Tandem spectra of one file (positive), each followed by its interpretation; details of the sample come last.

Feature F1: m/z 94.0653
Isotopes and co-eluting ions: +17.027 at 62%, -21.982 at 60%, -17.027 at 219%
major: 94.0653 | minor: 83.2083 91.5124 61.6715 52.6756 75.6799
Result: Composition C6H8N+; not identified further. Possibly formed in the source. Elutes at 893 s. CE 30.

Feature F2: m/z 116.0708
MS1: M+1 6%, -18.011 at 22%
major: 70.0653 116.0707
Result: Ion C5H10NO2+, likely [M+H]+ of C5H9NO2; structure open. Class: Carboxylic acids and derivatives. A better scan would help confirm this. Elutes at 892 s. CE 30.
Peak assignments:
  m/z 70.0653 C4H8N+ (CH2O2 lost)
  m/z 116.0707 precursor
Possible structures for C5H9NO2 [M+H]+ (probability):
  Proline, O=C(O)C1CCCN1, p=32%
  other, p=68%

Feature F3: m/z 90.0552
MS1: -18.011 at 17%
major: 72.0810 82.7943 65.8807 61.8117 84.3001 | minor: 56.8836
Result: Composition C3H8NO2+; not identified further. A better scan would help confirm this. Some main peaks are unassigned, so the spectrum may be mixed. Elutes at 885 s. CE 30.

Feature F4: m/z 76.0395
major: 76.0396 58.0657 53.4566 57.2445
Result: Tentative composition C2H6NO2+. A better scan would help confirm this. Elutes at 890 s. CE 30.

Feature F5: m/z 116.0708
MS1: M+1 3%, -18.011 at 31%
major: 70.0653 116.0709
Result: Ion C5H10NO2+, likely [M+H]+ of C5H9NO2; structure open. Elutes at 878 s. CE 30.
Peak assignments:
  m/z 70.0653 C4H8N+ (CH2O2 lost)
  m/z 116.0709 precursor
Possible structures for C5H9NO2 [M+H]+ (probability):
  Proline, O=C(O)C1CCCN1, p=36%
  other, p=64%

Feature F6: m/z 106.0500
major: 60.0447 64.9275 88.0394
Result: Tentatively SERINE, NC(CO)C(=O)O (C3H7NO3, [M+H]+). Class: Carboxylic acids and derivatives. Elutes at 890 s. CE 30.
Peak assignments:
  m/z 60.0447 C2H6NO+ (CH2O2 lost)
  m/z 88.0394 C3H6NO2+ (H2O lost)
Possible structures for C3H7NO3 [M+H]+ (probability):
  SERINE, NC(CO)C(=O)O, p=62%
  other, p=38%

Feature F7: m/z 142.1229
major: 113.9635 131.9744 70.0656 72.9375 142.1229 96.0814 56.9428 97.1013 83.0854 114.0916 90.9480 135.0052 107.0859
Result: Composition C8H16NO+; not identified further. Possibly formed in the source. Some main peaks are unassigned, so the spectrum may be mixed. The spectrum may be mixed. Elutes at 891 s. CE 30.

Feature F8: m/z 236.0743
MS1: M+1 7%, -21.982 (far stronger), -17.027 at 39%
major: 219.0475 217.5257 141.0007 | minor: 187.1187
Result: Tentative composition C12H14NO2S+. Elutes at 891 s. CE 30.
Peak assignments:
  m/z 141.0007 C6H5O2S+ (C6H9N lost)
  m/z 219.0475 C12H11O2S+ (NH3 lost)

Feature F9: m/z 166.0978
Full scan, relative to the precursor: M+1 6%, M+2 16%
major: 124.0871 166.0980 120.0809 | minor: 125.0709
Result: Ion C8H12N3O+, likely [M+H]+ of C8H11N3O; structure open. Elutes at 888 s. CE 30.
Peak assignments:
  m/z 124.0871 C6H10N3+ (C2H2O lost)
  m/z 125.0709 C6H9N2O+ (C2H3N lost)
  m/z 166.0980 precursor

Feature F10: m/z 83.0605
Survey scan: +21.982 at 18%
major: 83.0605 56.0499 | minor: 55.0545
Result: Ion C4H7N2+, likely [M+H]+ of C4H6N2; structure open. Elutes at 883 s. CE 30.
Peak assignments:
  m/z 56.0499 C3H6N+ (HCN lost)
  m/z 83.0605 precursor
Possible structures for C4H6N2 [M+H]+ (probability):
  Fomepizole, Cc1cn[nH]c1, p=21%
  4-methylimidazole, Cc1cnc[nH]1, p=5%
  N-methylpyrazole, Cn1cccn1, p=4%
  5-methyl-1H-pyrazole, Cc1ccn[nH]1, p=3%
  1-Methylimidazole, Cn1ccnc1, p=3%
  other, p=64%

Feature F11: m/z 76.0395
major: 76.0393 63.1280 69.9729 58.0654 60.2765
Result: Tentative composition C2H6NO2+. A better scan would help confirm this. Some main peaks are unassigned, so the spectrum may be mixed. Elutes at 882 s. CE 30.

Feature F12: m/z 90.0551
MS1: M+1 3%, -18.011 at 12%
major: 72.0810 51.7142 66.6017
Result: Composition C3H8NO2+; not identified further. A better scan would help confirm this. Some main peaks are unassigned, so the spectrum may be mixed. Elutes at 882 s. CE 30.

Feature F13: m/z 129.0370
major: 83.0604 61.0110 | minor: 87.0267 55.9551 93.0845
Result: Ion C6H9OS+, likely [M+H]+ of C6H8OS; structure open. The spectrum may be mixed. Elutes at 879 s. CE 30.

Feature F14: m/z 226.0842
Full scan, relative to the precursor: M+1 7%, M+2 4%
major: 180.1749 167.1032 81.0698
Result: Composition C9H17KNO3+; not identified further. Another ion of the same compound would help confirm this. Elutes at 891 s. CE 30.

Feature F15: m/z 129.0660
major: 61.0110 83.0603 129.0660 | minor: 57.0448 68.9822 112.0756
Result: Ion C5H9N2O2+, likely [M+H]+ of C5H8N2O2; structure open. The spectrum may be mixed. Elutes at 879 s. CE 30.

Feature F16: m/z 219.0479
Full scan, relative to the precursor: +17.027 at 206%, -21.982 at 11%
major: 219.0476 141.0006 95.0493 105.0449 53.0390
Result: [M+H]+ of C12H10O2S, probably Diphenylsulfone, O=S(=O)(c1ccccc1)c1ccccc1. Elutes at 884 s. CE 30.
Peak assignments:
  m/z 53.0390 C4H5+ (C8H6O2S lost)
  m/z 95.0493 C6H7O+ (C6H4OS lost)
  m/z 141.0006 C6H5O2S+ (*S(=O)(=O)c1ccccc1)
  m/z 219.0476 precursor
Possible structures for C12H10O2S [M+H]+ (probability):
  Diphenylsulfone, O=S(=O)(c1ccccc1)c1ccccc1, p=90%
  other, p=10%

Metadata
Source: Arabidopsis thaliana
Acquired on: Thermo Q Exactive HF hybrid Orbitrap
Method: HILIC amide, positive mode
Material: plant tissue
Study: Arabidopsis Nit1 knockout metabolomics
